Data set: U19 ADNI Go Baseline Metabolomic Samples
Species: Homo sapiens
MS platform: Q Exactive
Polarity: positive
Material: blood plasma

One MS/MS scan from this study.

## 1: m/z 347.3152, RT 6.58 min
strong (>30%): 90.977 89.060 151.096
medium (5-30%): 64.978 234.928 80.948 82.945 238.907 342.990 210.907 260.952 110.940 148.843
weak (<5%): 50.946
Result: Ion C20H43O4+, likely [M+H]+ of C20H42O4; structure open. Much of the strong signal is not assigned to this ion.
